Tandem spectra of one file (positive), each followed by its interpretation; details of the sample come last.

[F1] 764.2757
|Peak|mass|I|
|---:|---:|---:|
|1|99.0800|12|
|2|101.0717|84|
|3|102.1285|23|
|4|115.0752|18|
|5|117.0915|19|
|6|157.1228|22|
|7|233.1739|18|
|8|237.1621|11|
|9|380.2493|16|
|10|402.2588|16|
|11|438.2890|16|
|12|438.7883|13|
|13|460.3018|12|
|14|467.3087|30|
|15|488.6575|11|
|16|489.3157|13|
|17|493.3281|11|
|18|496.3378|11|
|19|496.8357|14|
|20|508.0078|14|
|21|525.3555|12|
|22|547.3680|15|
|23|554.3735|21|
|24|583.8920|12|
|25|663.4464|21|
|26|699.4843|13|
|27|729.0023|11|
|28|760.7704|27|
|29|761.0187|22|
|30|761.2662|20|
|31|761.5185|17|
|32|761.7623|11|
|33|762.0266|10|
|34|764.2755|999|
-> By mass alone: 157.1228 C9H17O2+, 102.1285 C6H16N+, 101.0717 C4H9N2O+. No confident formula. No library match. RT = 8.8 min

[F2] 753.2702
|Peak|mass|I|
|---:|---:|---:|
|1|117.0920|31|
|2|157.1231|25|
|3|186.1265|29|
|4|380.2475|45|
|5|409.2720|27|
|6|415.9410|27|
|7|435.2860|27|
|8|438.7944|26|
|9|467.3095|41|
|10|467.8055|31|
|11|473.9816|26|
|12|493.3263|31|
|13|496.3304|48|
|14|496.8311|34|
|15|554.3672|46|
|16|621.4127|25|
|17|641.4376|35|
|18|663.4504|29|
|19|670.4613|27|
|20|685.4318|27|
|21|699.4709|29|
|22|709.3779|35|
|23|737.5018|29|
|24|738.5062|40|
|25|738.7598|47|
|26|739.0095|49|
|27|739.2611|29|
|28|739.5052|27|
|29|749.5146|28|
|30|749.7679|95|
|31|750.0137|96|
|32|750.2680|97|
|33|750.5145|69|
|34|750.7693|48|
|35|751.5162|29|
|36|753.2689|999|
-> By mass alone: 157.1231 C9H17O2+, 117.0920 C6H13O2+. No confident formula. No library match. RT = 8.8 min

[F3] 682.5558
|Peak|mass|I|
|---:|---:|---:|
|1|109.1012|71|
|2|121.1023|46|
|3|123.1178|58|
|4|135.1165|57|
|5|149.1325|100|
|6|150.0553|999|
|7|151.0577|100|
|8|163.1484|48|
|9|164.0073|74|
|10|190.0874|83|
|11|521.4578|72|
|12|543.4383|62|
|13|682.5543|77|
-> [M+H]+ of C47H71NO2; best candidate, uncertain: CC(C)=CCCC(C)=CCCC(C)=CCCC(C)=CCCC(C)=CCCC(C)=CCCC(C)=CCCC(C)=CCc1cc(C(=O)O)ccc1N. (p = 0.66). RT = 8.8 min.
Ranked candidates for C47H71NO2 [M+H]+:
  CC(C)=CCCC(C)=CCCC(C)=CCCC(C)=CCCC(C)=CCCC(C)=CCCC(C)=CCCC(C)=CCc1cc(C(=O)O)ccc1N: 0.66
  not listed: 0.34

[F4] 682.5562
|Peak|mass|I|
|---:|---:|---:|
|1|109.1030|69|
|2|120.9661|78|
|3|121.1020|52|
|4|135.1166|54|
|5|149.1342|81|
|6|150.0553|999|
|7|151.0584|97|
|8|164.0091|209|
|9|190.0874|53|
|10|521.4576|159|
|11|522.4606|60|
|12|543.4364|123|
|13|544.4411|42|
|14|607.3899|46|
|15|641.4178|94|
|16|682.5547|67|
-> [M+H]+ of C47H71NO2; best candidate, uncertain: CC(C)=CCCC(C)=CCCC(C)=CCCC(C)=CCCC(C)=CCCC(C)=CCCC(C)=CCCC(C)=CCc1cc(C(=O)O)ccc1N. (p = 0.66). RT = 8.9 min.
Ranked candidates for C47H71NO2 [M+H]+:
  CC(C)=CCCC(C)=CCCC(C)=CCCC(C)=CCCC(C)=CCCC(C)=CCCC(C)=CCCC(C)=CCc1cc(C(=O)O)ccc1N: 0.66
  not listed: 0.34

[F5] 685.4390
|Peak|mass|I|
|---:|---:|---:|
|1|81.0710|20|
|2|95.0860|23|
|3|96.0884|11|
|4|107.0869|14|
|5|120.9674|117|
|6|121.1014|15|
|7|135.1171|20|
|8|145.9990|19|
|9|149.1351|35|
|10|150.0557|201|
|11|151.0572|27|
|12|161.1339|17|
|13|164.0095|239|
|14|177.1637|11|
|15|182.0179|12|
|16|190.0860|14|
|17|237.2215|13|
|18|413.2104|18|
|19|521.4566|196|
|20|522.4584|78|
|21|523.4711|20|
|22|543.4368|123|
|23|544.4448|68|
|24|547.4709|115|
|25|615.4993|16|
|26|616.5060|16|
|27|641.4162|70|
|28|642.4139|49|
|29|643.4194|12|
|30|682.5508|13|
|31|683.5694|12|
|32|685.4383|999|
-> By mass alone: 135.1171 C10H15+, 121.1014 C9H13+, 95.0860 C7H11+. No confident formula. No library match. RT = 8.9 min

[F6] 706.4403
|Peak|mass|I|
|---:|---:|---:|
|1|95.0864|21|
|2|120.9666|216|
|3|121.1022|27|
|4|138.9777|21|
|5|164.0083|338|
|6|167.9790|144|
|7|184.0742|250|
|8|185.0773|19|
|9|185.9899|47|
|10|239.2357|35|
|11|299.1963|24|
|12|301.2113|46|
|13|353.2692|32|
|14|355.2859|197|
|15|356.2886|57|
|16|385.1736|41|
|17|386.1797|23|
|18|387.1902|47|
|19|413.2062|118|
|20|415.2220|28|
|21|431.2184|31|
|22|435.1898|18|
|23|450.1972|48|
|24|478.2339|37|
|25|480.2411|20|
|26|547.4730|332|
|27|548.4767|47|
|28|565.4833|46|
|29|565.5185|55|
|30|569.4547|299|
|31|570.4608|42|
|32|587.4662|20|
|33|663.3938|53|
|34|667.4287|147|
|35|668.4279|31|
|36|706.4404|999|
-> By mass alone: 121.1022 C9H13+, 95.0864 C7H11+. No confident formula. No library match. RT = 9.2 min

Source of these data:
Sample origin: Escherichia coli
Mass spectrometer: impact HD
Genotype: carries pCap05 vector with Akkermansia BGC
Extract: methanol-water (4:1)
Strain: BL21
Dataset: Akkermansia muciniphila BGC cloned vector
